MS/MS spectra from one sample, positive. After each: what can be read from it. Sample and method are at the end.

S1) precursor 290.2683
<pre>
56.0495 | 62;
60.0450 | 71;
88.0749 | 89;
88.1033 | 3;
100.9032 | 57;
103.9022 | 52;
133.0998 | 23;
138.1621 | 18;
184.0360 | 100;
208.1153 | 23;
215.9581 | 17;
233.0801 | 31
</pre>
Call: Composition C16H36NO3+; not identified further. This scan alone may not settle the call. Some main peaks are unassigned, so the spectrum may be mixed. tR 866 s.

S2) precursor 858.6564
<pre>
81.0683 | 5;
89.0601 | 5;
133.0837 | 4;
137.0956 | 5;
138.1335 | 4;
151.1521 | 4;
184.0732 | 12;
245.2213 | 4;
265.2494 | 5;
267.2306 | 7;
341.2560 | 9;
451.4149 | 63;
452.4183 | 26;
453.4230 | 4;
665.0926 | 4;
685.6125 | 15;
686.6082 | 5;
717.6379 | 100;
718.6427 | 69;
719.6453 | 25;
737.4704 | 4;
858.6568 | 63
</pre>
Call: Tentative composition C48H93NO9P+. tR 866 s.

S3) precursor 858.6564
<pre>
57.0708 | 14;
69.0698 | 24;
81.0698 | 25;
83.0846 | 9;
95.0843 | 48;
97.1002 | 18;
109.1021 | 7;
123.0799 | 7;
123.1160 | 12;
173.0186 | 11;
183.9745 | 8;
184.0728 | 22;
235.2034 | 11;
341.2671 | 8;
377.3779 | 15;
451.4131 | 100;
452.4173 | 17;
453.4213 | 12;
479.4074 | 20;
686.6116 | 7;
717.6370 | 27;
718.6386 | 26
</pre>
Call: Mass differences fit C2H8NO4P to 717.6370. Tentative composition C48H93NO9P+. Likely class: Glycerophospholipids. tR 866 s.

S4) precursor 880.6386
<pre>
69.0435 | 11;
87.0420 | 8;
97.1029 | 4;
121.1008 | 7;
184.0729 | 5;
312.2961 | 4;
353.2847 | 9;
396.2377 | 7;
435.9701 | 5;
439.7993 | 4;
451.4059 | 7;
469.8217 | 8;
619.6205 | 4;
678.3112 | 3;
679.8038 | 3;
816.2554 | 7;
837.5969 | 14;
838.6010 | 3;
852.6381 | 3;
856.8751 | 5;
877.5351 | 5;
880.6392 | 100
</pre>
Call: Mass differences fit CO to 852.6381. Tentative composition C48H92NNaO9P+. This ion alone may not settle the call. tR 867 s.

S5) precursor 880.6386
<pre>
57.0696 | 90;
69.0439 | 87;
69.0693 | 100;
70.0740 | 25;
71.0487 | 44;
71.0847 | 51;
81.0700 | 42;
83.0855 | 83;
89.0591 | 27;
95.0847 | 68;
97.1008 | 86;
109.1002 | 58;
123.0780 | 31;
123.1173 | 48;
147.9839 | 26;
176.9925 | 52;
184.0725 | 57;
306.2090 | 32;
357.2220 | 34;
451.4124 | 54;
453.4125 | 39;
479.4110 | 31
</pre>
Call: Tentatively the lipid PS O-42:2 (C48H92NO9P, [M+Na]+). This ion alone may not settle the call. tR 867 s.

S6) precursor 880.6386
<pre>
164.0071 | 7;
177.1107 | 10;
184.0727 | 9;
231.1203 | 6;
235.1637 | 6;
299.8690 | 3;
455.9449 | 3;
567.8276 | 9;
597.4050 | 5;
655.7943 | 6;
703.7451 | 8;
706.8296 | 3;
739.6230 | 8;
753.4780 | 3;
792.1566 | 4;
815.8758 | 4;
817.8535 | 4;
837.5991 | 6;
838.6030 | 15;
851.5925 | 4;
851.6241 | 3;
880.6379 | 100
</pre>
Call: Tentative composition C48H92NNaO9P+. This ion alone may not settle the call. tR 868 s.

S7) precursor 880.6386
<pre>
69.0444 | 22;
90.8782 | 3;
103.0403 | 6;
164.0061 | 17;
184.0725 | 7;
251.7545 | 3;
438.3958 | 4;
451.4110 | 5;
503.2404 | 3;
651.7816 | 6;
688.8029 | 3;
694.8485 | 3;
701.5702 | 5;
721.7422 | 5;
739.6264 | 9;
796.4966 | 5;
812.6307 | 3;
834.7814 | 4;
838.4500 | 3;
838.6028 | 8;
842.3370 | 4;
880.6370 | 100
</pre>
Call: Tentative composition C48H92NNaO9P+. This ion alone may not settle the call. tR 869 s.

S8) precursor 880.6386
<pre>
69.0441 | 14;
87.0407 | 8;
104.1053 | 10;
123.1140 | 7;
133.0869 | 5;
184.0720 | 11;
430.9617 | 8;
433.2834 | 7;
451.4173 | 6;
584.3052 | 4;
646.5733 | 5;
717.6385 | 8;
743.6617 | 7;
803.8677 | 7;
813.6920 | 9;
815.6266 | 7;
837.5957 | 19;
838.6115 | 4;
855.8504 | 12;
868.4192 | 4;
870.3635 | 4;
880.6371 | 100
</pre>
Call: Tentative composition C48H92NNaO9P+. This ion alone may not settle the call. tR 870 s.

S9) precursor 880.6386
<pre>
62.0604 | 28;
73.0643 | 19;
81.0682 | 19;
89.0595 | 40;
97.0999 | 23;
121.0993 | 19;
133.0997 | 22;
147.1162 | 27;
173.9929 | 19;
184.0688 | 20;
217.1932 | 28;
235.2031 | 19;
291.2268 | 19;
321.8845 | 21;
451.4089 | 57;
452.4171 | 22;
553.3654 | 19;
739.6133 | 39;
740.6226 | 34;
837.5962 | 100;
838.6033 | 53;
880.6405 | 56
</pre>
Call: Tentative composition C48H92NNaO9P+. This ion alone may not settle the call. tR 871 s.

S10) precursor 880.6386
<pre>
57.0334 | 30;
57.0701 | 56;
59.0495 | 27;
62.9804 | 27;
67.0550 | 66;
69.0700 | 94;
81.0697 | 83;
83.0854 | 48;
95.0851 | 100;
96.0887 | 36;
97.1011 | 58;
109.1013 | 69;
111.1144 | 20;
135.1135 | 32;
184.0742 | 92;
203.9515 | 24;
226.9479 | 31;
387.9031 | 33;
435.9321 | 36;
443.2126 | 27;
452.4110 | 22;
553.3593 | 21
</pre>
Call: Tentative composition C48H92NNaO9P+. This ion alone may not settle the call. tR 871 s.

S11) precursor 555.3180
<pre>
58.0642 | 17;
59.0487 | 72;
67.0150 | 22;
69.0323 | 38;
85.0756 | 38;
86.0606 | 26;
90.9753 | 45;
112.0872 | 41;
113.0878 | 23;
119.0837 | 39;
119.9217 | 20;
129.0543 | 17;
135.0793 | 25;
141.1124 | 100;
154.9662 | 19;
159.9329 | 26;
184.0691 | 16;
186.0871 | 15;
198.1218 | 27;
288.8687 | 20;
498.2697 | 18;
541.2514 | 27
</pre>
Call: Fragments with one fitting formula: 141.1124 C6H13N4+, 129.0543 C6H9O3+, 85.0756 C4H9N2+, 59.0487 C3H7O+, 58.0642 C3H8N+. tR 871 s.

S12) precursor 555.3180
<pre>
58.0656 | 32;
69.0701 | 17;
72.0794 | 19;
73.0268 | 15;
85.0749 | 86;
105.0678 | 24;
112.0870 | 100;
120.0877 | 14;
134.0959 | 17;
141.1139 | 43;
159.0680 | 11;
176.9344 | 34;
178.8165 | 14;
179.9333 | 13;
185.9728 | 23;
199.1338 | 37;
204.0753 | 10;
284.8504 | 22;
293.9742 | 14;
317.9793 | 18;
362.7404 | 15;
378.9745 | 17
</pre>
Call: Tentative composition C30H43N4O6+. tR 871 s.

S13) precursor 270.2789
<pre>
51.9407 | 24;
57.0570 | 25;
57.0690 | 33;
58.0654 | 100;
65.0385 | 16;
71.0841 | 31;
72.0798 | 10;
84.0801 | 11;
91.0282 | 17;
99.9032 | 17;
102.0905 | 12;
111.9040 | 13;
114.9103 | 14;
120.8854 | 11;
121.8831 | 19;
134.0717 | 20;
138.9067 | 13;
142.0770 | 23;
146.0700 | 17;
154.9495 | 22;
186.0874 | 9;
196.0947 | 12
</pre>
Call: Likely formula C17H35NO ([M+H]+, ion C17H36NO+). tR 872 s.

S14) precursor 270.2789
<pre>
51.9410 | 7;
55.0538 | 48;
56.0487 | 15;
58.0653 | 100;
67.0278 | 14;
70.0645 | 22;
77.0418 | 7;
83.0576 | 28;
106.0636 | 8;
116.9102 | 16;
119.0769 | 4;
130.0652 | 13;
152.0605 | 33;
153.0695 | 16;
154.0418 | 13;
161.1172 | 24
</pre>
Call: Assigned ions: 70.0645 C4H8N+, 58.0653 C3H8N+, 56.0487 C3H6N+, 55.0538 C4H7+. Likely formula C17H35NO ([M+H]+, ion C17H36NO+). tR 872 s.

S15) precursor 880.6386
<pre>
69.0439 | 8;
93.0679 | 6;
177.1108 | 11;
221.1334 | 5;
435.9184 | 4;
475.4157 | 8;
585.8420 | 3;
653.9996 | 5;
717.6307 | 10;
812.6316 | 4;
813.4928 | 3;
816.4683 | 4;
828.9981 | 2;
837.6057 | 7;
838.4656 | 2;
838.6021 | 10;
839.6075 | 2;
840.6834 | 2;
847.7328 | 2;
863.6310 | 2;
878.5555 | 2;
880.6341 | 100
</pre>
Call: Tentative composition C48H92NNaO9P+. This ion alone may not settle the call. tR 872 s.

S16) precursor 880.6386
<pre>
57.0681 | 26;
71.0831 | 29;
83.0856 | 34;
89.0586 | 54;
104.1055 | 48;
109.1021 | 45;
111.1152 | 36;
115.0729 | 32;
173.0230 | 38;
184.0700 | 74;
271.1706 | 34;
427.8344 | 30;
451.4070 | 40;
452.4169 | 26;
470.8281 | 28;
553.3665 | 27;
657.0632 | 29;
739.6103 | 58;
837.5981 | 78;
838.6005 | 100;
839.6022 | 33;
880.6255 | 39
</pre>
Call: Probably PS O-42:2, C48H92NO9P, as [M+Na]+. This ion alone may not settle the call. tR 873 s.

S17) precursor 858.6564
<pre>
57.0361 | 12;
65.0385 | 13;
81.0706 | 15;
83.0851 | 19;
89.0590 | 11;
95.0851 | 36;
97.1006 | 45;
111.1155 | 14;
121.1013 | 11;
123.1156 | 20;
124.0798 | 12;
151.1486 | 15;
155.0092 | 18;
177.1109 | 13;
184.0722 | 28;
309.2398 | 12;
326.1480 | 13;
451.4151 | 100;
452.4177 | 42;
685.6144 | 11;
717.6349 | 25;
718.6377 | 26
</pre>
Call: Mass differences fit C2H8NO4P to 717.6349. Tentative composition C48H93NO9P+. Likely class: Glycerophospholipids. tR 873 s.

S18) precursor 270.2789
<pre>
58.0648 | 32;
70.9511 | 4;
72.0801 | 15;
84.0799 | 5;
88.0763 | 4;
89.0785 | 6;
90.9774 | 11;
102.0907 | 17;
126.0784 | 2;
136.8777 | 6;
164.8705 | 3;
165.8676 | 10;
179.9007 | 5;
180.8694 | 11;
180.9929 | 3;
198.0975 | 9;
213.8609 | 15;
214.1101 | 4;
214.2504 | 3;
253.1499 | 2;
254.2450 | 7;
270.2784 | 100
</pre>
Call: Composition C17H36NO+; not identified further. tR 874 s.

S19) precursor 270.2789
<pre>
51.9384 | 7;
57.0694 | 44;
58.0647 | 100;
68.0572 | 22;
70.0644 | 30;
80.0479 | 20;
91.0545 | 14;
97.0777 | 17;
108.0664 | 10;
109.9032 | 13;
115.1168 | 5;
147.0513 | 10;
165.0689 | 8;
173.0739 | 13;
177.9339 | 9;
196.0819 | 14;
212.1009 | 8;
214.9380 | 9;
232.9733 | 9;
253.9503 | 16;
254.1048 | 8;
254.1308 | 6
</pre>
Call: Main product ions: 70.0644 C4H8N+, 58.0647 C3H8N+, 57.0694 C4H9+. Likely formula C17H35NO ([M+H]+, ion C17H36NO+). tR 874 s.

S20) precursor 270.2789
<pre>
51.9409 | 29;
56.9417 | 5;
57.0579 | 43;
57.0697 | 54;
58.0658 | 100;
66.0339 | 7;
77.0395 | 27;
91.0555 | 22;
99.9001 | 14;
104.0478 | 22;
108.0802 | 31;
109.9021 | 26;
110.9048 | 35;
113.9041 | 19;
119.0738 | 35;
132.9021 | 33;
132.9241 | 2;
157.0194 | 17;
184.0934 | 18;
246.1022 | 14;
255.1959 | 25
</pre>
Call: Composition C17H36NO+; not identified further. This scan alone may not settle the call. tR 874 s.

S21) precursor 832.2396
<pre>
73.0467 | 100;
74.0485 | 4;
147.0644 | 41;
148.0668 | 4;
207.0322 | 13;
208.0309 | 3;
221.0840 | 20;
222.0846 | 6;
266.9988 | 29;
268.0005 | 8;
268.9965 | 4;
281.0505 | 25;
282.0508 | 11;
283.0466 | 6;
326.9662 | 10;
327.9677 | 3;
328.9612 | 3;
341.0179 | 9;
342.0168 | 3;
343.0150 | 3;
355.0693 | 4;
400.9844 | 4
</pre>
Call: Reads as siloxane background ion. tR 874 s.

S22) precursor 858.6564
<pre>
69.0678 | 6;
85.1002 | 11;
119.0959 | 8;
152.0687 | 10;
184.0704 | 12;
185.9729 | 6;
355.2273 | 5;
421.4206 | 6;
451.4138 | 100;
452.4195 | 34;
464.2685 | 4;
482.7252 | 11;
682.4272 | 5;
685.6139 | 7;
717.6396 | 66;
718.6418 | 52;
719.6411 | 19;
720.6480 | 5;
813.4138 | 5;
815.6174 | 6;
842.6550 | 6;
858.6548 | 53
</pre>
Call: Tentative composition C48H93NO9P+. tR 874 s.

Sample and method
Organism: Tunicata
Instrument: 6545 Q-TOF LC/MS
Preparation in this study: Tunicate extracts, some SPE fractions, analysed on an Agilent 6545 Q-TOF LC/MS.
Method: Agilent 6545 Q-TOF LC/MS
Material: tunicate
Study: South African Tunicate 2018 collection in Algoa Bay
